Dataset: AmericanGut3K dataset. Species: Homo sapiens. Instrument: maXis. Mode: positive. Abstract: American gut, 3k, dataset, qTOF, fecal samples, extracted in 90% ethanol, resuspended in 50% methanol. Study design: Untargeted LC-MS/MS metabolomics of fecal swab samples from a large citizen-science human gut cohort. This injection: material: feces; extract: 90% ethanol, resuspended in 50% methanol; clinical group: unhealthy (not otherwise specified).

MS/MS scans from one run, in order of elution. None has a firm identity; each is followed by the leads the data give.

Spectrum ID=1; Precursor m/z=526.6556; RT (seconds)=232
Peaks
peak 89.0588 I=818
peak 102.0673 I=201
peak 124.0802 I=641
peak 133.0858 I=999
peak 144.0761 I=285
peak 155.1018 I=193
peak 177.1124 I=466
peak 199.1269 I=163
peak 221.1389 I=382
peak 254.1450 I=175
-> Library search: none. No confident formula. By mass alone: 144.0761 C5H10N3O2+, 133.0858 C6H13O3+, 89.0588 C4H9O2+.

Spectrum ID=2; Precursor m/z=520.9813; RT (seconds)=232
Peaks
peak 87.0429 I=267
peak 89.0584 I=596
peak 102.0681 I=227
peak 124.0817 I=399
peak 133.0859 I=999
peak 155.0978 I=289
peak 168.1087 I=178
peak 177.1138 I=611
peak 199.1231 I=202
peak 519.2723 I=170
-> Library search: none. No confident formula. By mass alone: 133.0859 C6H13O3+.

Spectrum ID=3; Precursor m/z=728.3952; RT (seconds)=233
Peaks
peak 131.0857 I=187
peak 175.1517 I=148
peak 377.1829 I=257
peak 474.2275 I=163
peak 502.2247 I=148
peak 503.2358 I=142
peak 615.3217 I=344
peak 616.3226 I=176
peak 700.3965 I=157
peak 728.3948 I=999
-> Tentative composition C36H54N7O9+. This scan alone may not settle the call. (p = 0.75).
Possible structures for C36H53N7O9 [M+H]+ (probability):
  11% CC(C)CC1NC(=O)C(Cc2ccc(O)cc2)NC(=O)CNC(=O)C(CO)NC(=O)C2CCCN2C(=O)C2CCCN2C(=O)C(CC(C)C)NC1=O
  4% Citrusin III, CC(C)CC1NC(=O)C2CCCN2C(=O)C(CO)NC(=O)CNC(=O)C(Cc2ccc(O)cc2)NC(=O)C2CCCN2C(=O)C(CC(C)C)NC1=O
  85% something else
Peaks:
  728.3948: C36H54N7O9+ (precursor)
  615.3217: C31H45N5O8+•
  502.2247: C19H32N7O9+
  131.0857: C10H11+

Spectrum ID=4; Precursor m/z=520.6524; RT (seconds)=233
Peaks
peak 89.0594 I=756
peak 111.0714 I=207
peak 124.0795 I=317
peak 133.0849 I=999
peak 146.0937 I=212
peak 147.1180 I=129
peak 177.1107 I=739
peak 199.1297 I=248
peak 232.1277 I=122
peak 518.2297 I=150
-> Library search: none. No confident formula. By mass alone: 89.0594 C4H9O2+.

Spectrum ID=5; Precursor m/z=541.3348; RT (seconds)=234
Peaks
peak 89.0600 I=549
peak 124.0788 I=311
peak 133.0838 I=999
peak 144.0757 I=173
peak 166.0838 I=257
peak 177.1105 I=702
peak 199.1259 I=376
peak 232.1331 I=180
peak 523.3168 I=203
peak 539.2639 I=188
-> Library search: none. No confident formula. By mass alone: 144.0757 C5H10N3O2+, 89.0600 C4H9O2+.

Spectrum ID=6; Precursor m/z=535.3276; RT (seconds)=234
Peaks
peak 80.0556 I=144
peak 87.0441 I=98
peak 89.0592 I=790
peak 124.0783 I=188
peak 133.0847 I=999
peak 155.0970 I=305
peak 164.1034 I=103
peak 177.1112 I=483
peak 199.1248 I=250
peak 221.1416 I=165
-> Tentative composition C30H47O8+. This scan alone may not settle the call. (p = 0.82).
Peaks:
  87.0441: C4H7O2+

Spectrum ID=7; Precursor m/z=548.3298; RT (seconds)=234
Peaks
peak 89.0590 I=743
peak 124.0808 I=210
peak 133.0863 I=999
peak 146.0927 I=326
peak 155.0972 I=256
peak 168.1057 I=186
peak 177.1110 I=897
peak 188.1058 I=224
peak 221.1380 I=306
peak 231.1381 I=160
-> Tentative composition C23H50NO13+. This scan alone may not settle the call. (p = 0.66).
Peaks:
  231.1381: C15H19O2+
  221.1380: C10H21O5+
  188.1058: C12H14NO+
  177.1110: C8H17O4+
  133.0863: C6H13O3+
  89.0590: C4H9O2+

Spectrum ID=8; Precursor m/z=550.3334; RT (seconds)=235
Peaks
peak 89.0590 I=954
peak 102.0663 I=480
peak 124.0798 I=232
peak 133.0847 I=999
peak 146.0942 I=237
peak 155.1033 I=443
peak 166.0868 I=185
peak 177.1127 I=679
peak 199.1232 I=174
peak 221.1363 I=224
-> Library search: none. No confident formula. By mass alone: 89.0590 C4H9O2+.

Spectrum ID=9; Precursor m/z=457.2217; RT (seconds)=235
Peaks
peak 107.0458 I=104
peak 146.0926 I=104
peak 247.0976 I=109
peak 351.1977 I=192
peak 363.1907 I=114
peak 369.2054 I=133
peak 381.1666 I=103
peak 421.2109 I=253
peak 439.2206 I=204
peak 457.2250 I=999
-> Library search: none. No confident formula.

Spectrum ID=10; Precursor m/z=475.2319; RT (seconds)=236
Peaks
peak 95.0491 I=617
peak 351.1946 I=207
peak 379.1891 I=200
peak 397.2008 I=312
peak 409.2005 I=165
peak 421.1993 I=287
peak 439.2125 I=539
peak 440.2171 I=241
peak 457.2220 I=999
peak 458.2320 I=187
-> Ion C26H35O8+, likely [M+H]+ of C26H34O8; structure open. (p = 0.72).
Peaks:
  457.2220: C26H33O7+ (H2O lost)
  439.2125: C26H31O6+ (2 H2O lost)
  421.1993: C26H29O5+ (3 H2O lost)
  409.2005: C25H29O5+ (CH6O3 lost)
  397.2008: C24H29O5+ (C2H6O3 lost)
  379.1891: C24H27O4+ (C2H8O4 lost)
  351.1946: C23H27O3+
  95.0491: C6H7O+

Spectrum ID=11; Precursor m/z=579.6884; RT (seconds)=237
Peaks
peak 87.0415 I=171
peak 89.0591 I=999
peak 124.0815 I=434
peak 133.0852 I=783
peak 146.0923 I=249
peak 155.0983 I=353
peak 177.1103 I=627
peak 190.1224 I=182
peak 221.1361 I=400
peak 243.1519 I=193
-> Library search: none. No confident formula. By mass alone: 89.0591 C4H9O2+.

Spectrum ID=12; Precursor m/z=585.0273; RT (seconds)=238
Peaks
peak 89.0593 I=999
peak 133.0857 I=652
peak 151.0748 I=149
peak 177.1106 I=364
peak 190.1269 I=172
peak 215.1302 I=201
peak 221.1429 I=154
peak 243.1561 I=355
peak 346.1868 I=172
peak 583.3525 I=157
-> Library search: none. No confident formula. By mass alone: 133.0857 C6H13O3+, 89.0593 C4H9O2+.

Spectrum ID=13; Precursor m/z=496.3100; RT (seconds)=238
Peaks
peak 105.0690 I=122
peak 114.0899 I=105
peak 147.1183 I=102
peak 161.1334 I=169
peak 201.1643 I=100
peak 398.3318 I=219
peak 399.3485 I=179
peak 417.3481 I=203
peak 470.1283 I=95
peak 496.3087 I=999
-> Tentative composition C27H46NO5S+. This scan alone may not settle the call.

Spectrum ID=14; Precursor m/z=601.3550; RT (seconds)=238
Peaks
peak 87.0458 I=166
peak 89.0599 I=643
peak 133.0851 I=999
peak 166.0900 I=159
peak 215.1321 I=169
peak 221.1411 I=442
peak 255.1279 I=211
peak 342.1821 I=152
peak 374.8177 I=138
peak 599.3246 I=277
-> Tentative composition C38H49O6+. This scan alone may not settle the call. Much of the strong signal is not assigned to this ion.

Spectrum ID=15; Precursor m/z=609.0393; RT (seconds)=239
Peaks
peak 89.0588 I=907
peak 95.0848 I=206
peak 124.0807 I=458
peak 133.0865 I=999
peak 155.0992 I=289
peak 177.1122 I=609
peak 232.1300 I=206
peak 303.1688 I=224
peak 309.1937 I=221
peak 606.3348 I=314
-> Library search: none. No confident formula. By mass alone: 95.0848 C7H11+, 89.0588 C4H9O2+.

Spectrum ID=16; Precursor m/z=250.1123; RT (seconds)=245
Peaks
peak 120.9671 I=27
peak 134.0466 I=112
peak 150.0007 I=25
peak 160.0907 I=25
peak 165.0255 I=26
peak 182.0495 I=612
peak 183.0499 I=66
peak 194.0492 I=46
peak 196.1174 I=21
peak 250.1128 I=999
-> Ion C11H16N5S+, likely [M+H]+ of C11H15N5S; structure open. This scan alone may not settle the call. (p = 0.71).
Possible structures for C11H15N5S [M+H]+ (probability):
  17% N-(3-methylbut-2-enyl)-2-methylsulfanyl-7H-purin-6-amine, CSc1nc(NCC=C(C)C)c2[nH]cnc2n1
  83% something else
Peaks:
  250.1128: C11H16N5S+ (precursor)
  194.0492: C7H8N5S+ (C4H8 lost)
  182.0495: C6H8N5S+ (C5H8 lost)
  134.0466: C5H4N5+

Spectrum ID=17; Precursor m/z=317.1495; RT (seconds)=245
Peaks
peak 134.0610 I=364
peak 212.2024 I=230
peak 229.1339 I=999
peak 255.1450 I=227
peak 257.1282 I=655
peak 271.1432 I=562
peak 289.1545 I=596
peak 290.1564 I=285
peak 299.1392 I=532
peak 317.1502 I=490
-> Ion C17H21N2O4+, likely [M+H]+ of C17H20N2O4; structure open. (p = 0.85).
Peaks:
  317.1502: C17H21N2O4+ (precursor)
  299.1392: C17H19N2O3+ (H2O lost)
  289.1545: C16H21N2O3+ (CO lost)
  271.1432: C16H19N2O2+ (CH2O2 lost)
  257.1282: C15H17N2O2+ (C2H4O2 lost)
  229.1339: C14H17N2O+ (C3H4O3 lost)

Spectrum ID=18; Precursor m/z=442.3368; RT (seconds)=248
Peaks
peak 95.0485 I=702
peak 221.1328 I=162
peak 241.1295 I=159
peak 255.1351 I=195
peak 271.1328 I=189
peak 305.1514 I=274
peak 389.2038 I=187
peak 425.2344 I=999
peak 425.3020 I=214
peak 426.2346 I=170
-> Tentative composition C21H48NO8+. This scan alone may not settle the call. Much of the strong signal is not assigned to this ion.

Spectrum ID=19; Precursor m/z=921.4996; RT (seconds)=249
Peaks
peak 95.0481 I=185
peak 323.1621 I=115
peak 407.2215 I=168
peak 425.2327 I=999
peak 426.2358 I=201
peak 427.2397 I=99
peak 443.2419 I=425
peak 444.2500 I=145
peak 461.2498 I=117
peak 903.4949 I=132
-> Tentative composition C52H73O14+. This scan alone may not settle the call. (p = 0.76).
Peaks:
  444.2500: C26H36O6+•
  443.2419: C26H35O6+
  425.2327: C26H33O5+
  407.2215: C26H31O4+
  323.1621: C21H23O3+
  95.0481: C6H7O+

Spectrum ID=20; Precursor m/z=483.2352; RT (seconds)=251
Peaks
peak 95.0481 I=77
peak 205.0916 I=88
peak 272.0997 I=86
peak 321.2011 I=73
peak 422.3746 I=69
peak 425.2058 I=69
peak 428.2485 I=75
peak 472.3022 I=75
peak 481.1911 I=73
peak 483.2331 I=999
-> Composition C26H36NaO7+; not identified further. This ion alone may not settle the call.

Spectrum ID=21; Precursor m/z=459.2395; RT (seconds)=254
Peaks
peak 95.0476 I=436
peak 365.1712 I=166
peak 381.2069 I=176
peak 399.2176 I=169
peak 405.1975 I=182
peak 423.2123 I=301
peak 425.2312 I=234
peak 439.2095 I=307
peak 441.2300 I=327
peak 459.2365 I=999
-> Tentative composition C26H35O7+. This scan alone may not settle the call.

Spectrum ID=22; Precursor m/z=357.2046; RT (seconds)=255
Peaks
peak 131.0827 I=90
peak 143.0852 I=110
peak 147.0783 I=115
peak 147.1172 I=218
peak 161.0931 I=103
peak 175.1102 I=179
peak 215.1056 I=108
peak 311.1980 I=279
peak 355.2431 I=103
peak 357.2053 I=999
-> Composition C22H29O4+; not identified further. This scan alone may not settle the call.

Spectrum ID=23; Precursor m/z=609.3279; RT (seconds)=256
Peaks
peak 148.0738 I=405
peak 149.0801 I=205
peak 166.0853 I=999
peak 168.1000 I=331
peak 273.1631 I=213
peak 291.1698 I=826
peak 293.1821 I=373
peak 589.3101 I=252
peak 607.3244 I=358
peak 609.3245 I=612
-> Ion C33H45N4O7+, likely [M+H]+ of C33H44N4O7; structure open. (p = 0.80).
Peaks:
  609.3245: C33H45N4O7+ (precursor)
  293.1821: C11H25N4O5+
  291.1698: C16H23N2O3+
  273.1631: C21H21+
  168.1000: C7H12N4O+•
  166.0853: C9H12NO2+
  149.0801: C6H13O4+
  148.0738: C7H8N4+•

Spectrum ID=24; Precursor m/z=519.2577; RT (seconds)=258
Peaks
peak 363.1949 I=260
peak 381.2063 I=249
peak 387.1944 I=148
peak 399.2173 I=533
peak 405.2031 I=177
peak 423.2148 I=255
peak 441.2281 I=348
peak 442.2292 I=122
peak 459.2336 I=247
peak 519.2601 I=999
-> Tentative composition C28H39O9+. This scan alone may not settle the call.

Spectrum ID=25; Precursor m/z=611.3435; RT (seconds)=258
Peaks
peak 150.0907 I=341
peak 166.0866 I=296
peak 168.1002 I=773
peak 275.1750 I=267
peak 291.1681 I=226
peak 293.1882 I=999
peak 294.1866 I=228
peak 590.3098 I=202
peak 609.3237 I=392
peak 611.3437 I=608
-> Ion C33H47N4O7+, likely [M+H]+ of C33H46N4O7; structure open. (p = 0.77).
Peaks:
  611.3437: C33H47N4O7+ (precursor)
  293.1882: C21H25O+
  291.1681: C16H23N2O3+
  275.1750: C16H23N2O2+
  168.1002: C7H12N4O+•
  166.0866: C9H12NO2+
  150.0907: C9H12NO+

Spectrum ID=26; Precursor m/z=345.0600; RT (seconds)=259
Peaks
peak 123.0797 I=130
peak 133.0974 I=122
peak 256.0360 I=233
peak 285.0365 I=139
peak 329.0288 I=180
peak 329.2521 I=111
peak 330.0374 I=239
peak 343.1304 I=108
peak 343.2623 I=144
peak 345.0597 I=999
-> Tentative composition C17H13O8+.

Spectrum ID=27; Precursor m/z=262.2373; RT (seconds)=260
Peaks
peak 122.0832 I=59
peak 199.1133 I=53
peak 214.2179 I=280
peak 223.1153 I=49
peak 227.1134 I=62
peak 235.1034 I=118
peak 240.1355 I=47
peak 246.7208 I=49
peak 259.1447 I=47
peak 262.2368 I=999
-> Tentative composition C14H32NO3+. This scan alone may not settle the call.

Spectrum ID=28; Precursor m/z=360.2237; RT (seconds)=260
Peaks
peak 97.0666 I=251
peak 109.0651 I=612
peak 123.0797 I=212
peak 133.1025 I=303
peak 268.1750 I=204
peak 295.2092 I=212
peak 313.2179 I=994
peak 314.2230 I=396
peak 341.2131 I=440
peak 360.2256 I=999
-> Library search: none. No confident formula. By mass alone: 109.0651 C7H9O+.

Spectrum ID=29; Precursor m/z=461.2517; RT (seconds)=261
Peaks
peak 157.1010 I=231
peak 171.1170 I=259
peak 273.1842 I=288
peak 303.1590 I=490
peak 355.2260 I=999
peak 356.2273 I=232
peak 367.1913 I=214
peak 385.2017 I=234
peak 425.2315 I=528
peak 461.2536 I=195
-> Ion C26H37O7+, likely [M+H]+ of C26H36O7; structure open. (p = 0.87).
Peaks:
  461.2536: C26H37O7+ (precursor)
  425.2315: C26H33O5+ (2 H2O lost)
  385.2017: C23H29O5+ (C3H8O2 lost)
  367.1913: C23H27O4+ (C3H10O3 lost)
  355.2260: C23H31O3+
  303.1590: C18H23O4+
  273.1842: C18H25O2+
  171.1170: C13H15+
  157.1010: C12H13+

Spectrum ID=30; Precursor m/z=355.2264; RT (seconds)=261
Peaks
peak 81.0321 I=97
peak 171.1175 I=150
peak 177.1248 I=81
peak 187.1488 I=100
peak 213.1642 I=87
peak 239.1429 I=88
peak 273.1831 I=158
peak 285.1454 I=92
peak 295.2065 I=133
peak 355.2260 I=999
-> Tentative composition C23H31O3+.
